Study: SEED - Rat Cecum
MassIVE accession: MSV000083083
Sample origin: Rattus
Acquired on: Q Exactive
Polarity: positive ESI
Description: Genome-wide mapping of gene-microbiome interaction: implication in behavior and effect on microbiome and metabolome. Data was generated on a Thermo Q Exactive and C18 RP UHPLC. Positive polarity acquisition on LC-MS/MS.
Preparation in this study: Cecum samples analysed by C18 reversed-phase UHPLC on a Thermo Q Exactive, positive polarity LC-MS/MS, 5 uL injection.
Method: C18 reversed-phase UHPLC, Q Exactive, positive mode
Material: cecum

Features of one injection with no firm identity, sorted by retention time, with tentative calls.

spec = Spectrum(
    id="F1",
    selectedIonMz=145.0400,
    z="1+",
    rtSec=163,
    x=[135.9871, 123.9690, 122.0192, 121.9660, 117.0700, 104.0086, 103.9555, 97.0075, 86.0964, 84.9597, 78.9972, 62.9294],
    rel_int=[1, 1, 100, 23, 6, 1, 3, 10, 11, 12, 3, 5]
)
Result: No confident match or formula.

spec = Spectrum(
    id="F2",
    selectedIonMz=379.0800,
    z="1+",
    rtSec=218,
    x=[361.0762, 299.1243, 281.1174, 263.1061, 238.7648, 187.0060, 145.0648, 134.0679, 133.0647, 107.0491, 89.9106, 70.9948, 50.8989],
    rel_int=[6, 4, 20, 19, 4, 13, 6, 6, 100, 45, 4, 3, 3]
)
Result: Ranked ion formulas (unconfirmed): C13H19N2O9S+ (72% of fragment height). If right, neutral C13H18N2O9S, [M+H]+. Under C13H19N2O9S+: fragment formulas: 299.1243 C13H19N2O6+, 263.1061 C10H19N2O4S+, 187.0060 C7H7O4S+, 145.0648 C10H9O+, 133.0647 C9H9O+, 107.0491 C7H7O+.

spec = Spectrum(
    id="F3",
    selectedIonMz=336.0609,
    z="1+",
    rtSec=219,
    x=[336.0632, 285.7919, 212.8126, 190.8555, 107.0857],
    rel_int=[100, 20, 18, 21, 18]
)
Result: Likely inorganic or metal-containing ion. Confidence 0.65.

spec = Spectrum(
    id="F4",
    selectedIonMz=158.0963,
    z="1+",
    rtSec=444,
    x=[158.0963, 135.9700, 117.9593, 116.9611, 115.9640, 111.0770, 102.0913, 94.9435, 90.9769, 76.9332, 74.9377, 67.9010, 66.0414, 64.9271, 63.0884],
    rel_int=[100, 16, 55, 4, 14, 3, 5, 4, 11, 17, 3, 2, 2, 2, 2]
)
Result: Likely inorganic or metal-containing ion. Confidence 0.80.

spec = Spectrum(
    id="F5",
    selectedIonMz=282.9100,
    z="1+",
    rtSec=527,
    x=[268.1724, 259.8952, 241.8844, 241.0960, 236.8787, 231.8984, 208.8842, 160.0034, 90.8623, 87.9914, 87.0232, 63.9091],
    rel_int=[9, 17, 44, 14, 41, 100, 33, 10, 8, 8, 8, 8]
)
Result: Likely inorganic or metal-containing ion. Confidence 0.80.
